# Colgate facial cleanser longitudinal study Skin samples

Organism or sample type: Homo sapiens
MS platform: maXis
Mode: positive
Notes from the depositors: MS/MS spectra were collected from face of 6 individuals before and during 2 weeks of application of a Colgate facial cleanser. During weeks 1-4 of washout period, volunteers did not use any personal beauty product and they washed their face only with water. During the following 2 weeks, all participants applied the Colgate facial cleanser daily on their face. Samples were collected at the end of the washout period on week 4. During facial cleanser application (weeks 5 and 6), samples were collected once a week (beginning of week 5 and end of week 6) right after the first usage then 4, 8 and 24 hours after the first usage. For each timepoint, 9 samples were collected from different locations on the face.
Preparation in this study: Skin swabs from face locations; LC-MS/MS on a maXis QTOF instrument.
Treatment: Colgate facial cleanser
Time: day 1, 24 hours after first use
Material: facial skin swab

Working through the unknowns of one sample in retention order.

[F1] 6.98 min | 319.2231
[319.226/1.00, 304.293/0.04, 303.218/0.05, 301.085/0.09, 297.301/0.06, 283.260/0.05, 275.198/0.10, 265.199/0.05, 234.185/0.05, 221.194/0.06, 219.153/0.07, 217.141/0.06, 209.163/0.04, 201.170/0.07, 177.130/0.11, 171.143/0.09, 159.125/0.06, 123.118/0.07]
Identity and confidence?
Composition C18H32NaO3+; not identified further. Another ion of the same compound would help confirm this.

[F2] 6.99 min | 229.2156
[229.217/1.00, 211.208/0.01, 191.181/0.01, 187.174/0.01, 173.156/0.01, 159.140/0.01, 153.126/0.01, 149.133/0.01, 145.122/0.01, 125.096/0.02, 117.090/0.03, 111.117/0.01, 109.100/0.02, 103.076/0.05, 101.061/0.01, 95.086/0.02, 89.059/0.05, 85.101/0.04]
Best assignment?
Probably FA 14:0, C14H28O2, as [M+H]+. Estimated probability 0.76.
Assigned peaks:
85.101 C6H13+ (loss of C8H16O2)
95.086 C7H11+ (loss of C7H18O2)
103.076 C5H11O2+ (loss of C9H18)
109.100 C8H13+ (loss of C6H16O2)
111.117 C8H15+ (loss of C6H14O2)
117.090 C6H13O2+ (loss of C8H16)
125.096 C8H13O+ (loss of C6H16O)
145.122 C8H17O2+ (loss of C6H12)
149.133 C11H17+ (loss of C3H12O2)
229.217 precursor

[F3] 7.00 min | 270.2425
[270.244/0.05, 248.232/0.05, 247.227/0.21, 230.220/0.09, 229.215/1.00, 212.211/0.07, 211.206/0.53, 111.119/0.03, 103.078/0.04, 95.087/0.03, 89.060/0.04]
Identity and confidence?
Ion formula probably C16H32NO2+. Estimated probability 0.84.
Assigned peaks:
211.206 C14H27O+ (loss of C2H5NO)
229.215 C14H29O2+ (loss of C2H3N)
270.244 precursor

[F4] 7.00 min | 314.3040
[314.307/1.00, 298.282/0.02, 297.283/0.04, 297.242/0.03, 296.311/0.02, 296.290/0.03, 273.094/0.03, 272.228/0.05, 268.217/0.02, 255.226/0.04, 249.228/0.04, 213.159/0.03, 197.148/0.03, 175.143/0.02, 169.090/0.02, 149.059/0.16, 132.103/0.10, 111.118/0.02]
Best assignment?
Ion formula probably C19H40NO2+.

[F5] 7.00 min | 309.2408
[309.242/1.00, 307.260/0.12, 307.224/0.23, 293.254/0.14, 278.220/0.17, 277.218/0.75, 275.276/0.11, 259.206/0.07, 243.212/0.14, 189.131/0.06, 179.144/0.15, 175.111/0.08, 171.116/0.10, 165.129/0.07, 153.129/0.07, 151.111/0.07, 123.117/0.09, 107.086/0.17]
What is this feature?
Ion formula probably C19H33O3+. Class: Fatty Acyls. Estimated probability 0.84.
Assigned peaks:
107.086 C8H11+
123.117 C9H15+ (loss of C10H18O3)
151.111 C10H15O+ (loss of C9H18O2)
165.129 C11H17O+ (loss of C8H16O2)
179.144 C12H19O+ (loss of C7H14O2)
243.212 C18H27+ (loss of CH6O3)
259.206 C18H27O+ (loss of CH6O2)
277.218 C18H29O2+ (loss of CH4O)
309.242 precursor

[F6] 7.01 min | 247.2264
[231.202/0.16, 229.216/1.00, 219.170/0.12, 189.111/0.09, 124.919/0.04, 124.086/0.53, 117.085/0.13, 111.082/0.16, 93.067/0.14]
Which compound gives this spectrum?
Ion formula probably C14H31O3+. A better scan would help confirm this.

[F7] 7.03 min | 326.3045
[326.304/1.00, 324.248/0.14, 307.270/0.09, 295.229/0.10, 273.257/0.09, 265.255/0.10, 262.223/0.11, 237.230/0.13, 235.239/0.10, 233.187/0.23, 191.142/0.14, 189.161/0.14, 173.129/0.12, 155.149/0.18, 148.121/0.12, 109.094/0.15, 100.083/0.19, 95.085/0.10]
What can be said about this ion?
Composition C20H40NO2+; not identified further.

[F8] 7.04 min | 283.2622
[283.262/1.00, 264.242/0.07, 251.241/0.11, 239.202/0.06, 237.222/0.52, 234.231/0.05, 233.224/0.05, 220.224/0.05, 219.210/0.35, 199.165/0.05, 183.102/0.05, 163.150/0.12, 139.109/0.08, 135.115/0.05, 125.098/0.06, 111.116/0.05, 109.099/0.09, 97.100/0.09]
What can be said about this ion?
Probably FA 16:1 ethyl ester, C18H34O2, as [M+H]+. Estimated probability 0.75.
Assigned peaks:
97.100 C7H13+ (loss of C11H22O2)
111.116 C8H15+ (loss of C10H20O2)
219.210 C16H27+ (loss of C2H8O2)
237.222 C16H29O+ (loss of C2H6O)
283.262 precursor
